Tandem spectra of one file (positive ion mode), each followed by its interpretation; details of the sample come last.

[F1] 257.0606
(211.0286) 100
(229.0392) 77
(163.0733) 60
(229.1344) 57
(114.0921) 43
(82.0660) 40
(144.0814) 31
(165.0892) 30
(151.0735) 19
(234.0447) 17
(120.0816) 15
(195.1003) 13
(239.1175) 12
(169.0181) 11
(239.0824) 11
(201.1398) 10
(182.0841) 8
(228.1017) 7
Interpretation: Small ions: 120.0816 C8H10N+, 114.0921 C6H12NO+, 82.0660 C5H8N+. Commonly read as 120.0816 (phenylalanine immonium), though other structures fit. tR 3.8 min.

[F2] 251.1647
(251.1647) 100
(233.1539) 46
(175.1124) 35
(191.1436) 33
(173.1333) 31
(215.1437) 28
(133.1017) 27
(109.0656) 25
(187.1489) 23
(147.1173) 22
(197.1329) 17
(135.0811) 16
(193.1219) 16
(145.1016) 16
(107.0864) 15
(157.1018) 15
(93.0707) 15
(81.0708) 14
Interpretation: Ion C15H23O3+, likely [M+H]+ of C15H22O3; structure open. tR 3.9 min.
Annotated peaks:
  81.0708: C6H9+ (loss of C9H14O3)
  93.0707: C7H9+ (loss of C8H14O3)
  107.0864: C8H11+ (loss of C7H12O3)
  109.0656: C7H9O+ (loss of C8H14O2)
  133.1017: C10H13+ (loss of C5H10O3)
  135.0811: C9H11O+ (loss of C6H12O2)
  145.1016: C11H13+ (loss of C4H10O3)
  147.1173: C11H15+ (loss of C4H8O3)
  157.1018: C12H13+ (loss of C3H10O3)
  173.1333: C13H17+ (loss of C2H6O3)
  175.1124: C12H15O+ (loss of C3H8O2)
  187.1489: C14H19+ (loss of CH2O2 + H2O)
  191.1436: C13H19O+ (loss of C2H4O2)
  197.1329: C15H17+ (loss of 3 H2O)
  215.1437: C15H19O+ (loss of 2 H2O)
  233.1539: C15H21O2+ (loss of H2O)
  251.1647: precursor

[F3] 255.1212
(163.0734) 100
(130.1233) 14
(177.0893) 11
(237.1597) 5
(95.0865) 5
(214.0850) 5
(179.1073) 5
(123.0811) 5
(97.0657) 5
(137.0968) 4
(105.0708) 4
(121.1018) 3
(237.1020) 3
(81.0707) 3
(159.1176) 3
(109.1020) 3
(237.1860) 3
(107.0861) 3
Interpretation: Small ions: 95.0865 C7H11+. tR 3.8 min.

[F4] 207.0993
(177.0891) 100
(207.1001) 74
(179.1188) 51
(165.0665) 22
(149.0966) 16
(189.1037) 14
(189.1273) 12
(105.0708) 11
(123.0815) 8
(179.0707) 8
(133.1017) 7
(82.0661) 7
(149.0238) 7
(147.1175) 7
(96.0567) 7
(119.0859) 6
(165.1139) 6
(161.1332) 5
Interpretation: Mass differences fit CH2O to 177.0891. Small ions: 123.0815 C8H11O+. tR 4.0 min.

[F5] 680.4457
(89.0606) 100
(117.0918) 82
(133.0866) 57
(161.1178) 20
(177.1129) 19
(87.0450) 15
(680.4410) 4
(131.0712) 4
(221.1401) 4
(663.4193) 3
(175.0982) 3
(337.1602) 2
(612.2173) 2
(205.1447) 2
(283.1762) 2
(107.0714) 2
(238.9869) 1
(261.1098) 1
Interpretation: Tentatively CCOCCOCCOCCOCCOCCOCCOCCOCCOCCOCCOCCOCCOCCOCCO (C30H62O15, [M+NH4]+). tR 4.1 min.
Chance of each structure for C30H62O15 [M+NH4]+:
  CCOCCOCCOCCOCCOCCOCCOCCOCCOCCOCCOCCOCCOCCOCCO, p=0.65
  something else, p=0.35
Annotated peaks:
  87.0450: C4H7O2+
  89.0606: C4H9O2+
  117.0918: C6H13O2+
  133.0866: C6H13O3+
  161.1178: C8H17O3+
  177.1129: C8H17O4+
  680.4410: precursor

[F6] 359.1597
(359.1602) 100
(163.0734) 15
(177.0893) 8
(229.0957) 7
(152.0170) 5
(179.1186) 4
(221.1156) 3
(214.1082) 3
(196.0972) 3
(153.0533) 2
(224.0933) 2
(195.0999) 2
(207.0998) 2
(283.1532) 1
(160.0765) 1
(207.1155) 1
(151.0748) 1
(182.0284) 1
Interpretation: No confident match or formula. tR 3.9 min.

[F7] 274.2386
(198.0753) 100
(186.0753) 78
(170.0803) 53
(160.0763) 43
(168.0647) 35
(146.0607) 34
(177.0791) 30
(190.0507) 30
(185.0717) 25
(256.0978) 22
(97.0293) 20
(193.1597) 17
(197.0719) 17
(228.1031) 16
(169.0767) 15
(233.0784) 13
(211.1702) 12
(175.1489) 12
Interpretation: The ion is C15H32NO3+. This scan alone may not settle the call. Some main peaks are unassigned, so the spectrum may be mixed. tR 4.1 min.

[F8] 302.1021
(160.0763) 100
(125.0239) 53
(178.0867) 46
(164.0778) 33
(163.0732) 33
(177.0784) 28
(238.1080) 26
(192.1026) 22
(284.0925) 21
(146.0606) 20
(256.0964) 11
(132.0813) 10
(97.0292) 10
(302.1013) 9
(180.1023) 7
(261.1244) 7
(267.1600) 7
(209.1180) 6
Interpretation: Mass differences fit H2O to 284.0925, CH2O2 to 256.0964. Small ions: 132.0813 C9H10N+, 125.0239 C6H5O3+, 97.0292 C5H5O2+. tR 3.8 min.

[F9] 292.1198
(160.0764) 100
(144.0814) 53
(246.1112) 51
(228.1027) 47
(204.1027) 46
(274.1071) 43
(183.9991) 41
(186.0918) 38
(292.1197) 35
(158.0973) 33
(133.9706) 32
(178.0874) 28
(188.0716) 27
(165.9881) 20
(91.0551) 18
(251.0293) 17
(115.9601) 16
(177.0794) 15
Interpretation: Best ion formula, uncertain: C15H18NO5+. tR 3.7 min.
Annotated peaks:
  91.0551: C7H7+
  144.0814: C10H10N+ (loss of C5H8O5)
  158.0973: C11H12N+ (loss of C4H6O5)
  160.0764: C10H10NO+ (loss of C5H8O4)
  177.0794: C10H11NO2+•
  178.0874: C10H12NO2+ (loss of C5H6O3)
  186.0918: C12H12NO+ (loss of C3H6O4)
  188.0716: C11H10NO2+ (loss of C4H8O3)
  204.1027: C12H14NO2+ (loss of C3H4O3)
  228.1027: C14H14NO2+ (loss of CH2O2 + H2O)
  292.1197: precursor

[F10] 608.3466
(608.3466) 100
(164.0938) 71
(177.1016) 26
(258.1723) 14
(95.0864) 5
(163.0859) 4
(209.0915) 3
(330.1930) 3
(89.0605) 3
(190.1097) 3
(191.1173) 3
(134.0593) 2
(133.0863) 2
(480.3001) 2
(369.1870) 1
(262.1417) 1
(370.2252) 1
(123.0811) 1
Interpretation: Small ions: 164.0938 C7H10N5+, 95.0864 C7H11+. tR 4.1 min.

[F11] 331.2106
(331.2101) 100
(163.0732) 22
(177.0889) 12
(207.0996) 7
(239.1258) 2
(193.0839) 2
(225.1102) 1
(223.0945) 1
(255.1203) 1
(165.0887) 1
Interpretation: Tentatively PPG (5), CC(O)COC(C)COC(C)COC(C)COC(C)CO or a related isomer (C15H32O6, [M+Na]+). Another ion of the same compound would help confirm this. tR 3.9 min.

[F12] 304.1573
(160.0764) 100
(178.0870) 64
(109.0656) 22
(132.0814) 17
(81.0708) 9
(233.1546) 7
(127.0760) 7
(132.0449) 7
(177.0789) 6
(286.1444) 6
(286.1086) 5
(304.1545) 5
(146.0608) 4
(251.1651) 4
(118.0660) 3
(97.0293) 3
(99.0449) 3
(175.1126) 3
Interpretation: Small ions: 132.0814 C9H10N+, 127.0760 C7H11O2+, 109.0656 C7H9O+, 81.0708 C6H9+. tR 3.9 min.

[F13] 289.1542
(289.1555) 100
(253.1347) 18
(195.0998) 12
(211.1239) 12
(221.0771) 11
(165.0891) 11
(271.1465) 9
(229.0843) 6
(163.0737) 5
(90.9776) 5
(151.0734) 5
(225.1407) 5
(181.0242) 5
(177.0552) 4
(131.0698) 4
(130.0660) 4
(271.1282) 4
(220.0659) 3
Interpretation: Best ion formula, uncertain: C14H22N2NaO3+. Another ion of the same compound would help confirm this. tR 3.7 min.

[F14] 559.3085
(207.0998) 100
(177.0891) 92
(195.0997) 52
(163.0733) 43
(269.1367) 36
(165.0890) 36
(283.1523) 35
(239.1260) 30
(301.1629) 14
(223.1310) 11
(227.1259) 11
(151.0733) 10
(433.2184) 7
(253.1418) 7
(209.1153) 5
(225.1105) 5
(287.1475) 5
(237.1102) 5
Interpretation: No annotation. tR 4.1 min.

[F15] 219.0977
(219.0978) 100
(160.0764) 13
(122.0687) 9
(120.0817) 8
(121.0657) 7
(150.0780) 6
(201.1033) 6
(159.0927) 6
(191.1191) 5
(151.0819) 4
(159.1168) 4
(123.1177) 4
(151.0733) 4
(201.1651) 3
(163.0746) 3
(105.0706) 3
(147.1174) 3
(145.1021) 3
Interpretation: Small ions: 159.0927 C10H11N2+, 150.0780 C6H8N5+, 145.1021 C11H13+, 120.0817 C8H10N+, 105.0706 C8H9+. Commonly read as 159.0927 (tryptophan immonium), 120.0817 (phenylalanine immonium), though other structures fit. tR 3.7 min.

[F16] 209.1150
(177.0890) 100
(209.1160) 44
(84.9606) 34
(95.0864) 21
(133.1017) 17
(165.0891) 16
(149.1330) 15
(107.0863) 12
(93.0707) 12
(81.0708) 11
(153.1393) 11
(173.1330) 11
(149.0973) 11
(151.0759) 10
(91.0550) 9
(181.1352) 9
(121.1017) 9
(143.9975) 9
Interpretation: Best ion formula, uncertain: C10H18NaO3+. This spectrum alone may not be enough to confirm it. tR 4.1 min.
Chance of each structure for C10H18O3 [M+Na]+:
  10-oxocapric acid, O=CCCCCCCCCC(=O)O, p=0.06
  9-oxo capric acid, CC(=O)CCCCCCCC(=O)O, p=0.04
  something else, p=0.90
Annotated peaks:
  81.0708: C6H9+ (loss of C4H9NaO3)
  91.0550: C7H7+ (loss of C3H11NaO3)
  93.0707: C7H9+ (loss of C3H9NaO3)
  95.0864: C7H11+ (loss of C3H7NaO3)
  107.0863: C8H11+ (loss of C2H7NaO3)
  121.1017: C9H13+ (loss of CH5NaO3)
  133.1017: C10H13+ (loss of H5NaO3)
  149.0973: C10H13O+ (loss of H5NaO2)
  165.0891: C8H14NaO2+ (loss of C2H4O)
  177.0890: C9H14NaO2+ (loss of CH4O)
  209.1160: precursor

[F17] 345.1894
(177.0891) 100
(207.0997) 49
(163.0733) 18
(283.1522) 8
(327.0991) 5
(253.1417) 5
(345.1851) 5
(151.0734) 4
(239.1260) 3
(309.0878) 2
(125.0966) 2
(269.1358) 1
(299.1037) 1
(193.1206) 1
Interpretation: Best ion formula, uncertain: C13H25N6O5+. Another ion of the same compound would help confirm this. tR 3.8 min.
Annotated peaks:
  163.0733: C6H7N6+ (loss of C7H18O5)
  177.0891: C7H9N6+ (loss of C6H16O5)
  253.1417: C10H17N6O2+ (loss of C3H8O3)
  283.1522: C11H19N6O3+ (loss of C2H6O2)

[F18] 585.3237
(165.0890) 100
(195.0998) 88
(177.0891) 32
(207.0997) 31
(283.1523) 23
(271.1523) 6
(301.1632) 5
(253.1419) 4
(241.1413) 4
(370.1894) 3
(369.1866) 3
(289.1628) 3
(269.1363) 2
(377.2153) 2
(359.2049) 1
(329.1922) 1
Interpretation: No annotation. tR 4.1 min.

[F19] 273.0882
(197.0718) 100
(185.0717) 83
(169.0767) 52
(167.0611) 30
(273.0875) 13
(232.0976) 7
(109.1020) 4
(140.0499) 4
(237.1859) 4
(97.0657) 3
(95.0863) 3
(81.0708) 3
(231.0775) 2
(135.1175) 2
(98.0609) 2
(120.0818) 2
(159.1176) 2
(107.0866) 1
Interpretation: Ion C14H13N2O4+, likely [M+H]+ of C14H12N2O4; structure open. tR 4.1 min.
Annotated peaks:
  140.0499: C10H6N+ (loss of C4H7NO4)
  167.0611: C11H7N2+ (loss of C3H6O4)
  169.0767: C11H9N2+ (loss of C3H4O4)
  185.0717: C11H9N2O+ (loss of C3H4O3)
  197.0718: C12H9N2O+ (loss of C2H4O3)
  273.0875: precursor

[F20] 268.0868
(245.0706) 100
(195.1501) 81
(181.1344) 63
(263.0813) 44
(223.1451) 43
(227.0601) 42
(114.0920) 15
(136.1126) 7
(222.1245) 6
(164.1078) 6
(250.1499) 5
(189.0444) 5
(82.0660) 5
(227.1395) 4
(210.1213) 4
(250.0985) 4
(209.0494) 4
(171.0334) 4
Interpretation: Small ions: 164.1078 C10H14NO+, 136.1126 C9H14N+, 114.0920 C6H12NO+. tR 3.9 min.

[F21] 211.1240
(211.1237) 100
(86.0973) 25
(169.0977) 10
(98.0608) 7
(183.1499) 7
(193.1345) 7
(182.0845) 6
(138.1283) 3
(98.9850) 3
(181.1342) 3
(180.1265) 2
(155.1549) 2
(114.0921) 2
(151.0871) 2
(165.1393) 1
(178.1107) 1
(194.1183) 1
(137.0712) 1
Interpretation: Best ion formula, uncertain: C14H15N2+. This spectrum alone may not be enough to confirm it. tR 3.7 min.

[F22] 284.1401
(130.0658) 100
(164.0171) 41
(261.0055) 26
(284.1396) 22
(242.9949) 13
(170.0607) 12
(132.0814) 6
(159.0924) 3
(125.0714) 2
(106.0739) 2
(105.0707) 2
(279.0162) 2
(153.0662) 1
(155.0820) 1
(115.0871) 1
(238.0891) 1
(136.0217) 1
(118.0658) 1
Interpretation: Tentatively cyclo(L-Trp-L-Pro), O=C1NC(Cc2c[nH]c3ccccc23)C(=O)N2CCCC12 or a related isomer (C16H17N3O2, [M+H]+). tR 3.7 min.
Chance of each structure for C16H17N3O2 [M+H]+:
  cyclo(L-Trp-L-Pro), O=C1NC(Cc2c[nH]c3ccccc23)C(=O)N2CCCC12, p=0.57
  something else, p=0.43
Annotated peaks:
  130.0658: C9H8N+ (loss of C7H10N2O2)
  132.0814: C9H10N+ (loss of C7H8N2O2)
  170.0607: C11H8NO+ (loss of C5H10N2O)
  284.1396: precursor

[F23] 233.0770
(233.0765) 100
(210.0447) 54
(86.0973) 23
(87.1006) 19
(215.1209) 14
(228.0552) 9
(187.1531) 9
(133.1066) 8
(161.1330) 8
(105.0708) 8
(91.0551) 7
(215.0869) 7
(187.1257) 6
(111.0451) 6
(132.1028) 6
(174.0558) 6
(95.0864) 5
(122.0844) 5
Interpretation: Small ions: 105.0708 C8H9+, 91.0551 C7H7+. tR 3.9 min.

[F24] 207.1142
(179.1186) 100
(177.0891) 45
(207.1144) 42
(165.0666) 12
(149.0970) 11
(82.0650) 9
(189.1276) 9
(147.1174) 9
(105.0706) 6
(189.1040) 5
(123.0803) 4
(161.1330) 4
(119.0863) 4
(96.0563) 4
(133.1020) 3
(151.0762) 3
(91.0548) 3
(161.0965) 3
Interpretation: Best ion formula, uncertain: C11H15N2O2+. tR 3.9 min.
Annotated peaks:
  82.0650: C5H8N+ (loss of C6H7NO2)
  105.0706: C8H9+ (loss of C3H6N2O2)
  123.0803: C8H11O+ (loss of C3H4N2O)
  149.0970: C10H13O+ (loss of CH2N2O)
  165.0666: C8H9N2O2+ (loss of C3H6)
  179.1186: C10H15N2O+ (loss of CO)
  189.1040: C11H13N2O+ (loss of H2O)
  207.1144: precursor

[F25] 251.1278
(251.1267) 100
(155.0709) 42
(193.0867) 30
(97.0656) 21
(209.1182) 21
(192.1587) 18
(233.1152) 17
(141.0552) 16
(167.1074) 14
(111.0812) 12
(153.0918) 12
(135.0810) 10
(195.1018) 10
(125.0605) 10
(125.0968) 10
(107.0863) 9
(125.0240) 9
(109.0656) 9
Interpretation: Best ion formula, uncertain: C13H16N4Na+. Another ion of the same compound would help confirm this. tR 3.9 min.

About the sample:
Species: Epicoccum nigrum
Instrument: Q Exactive
Preparation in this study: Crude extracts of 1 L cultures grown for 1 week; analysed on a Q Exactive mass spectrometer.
Sample: time: 1 week; material: crude extract of culture; strain: cf0051; setting: dark
Dataset: Florida Citrus Strains crude extracts - 02212020
Tags: citrus
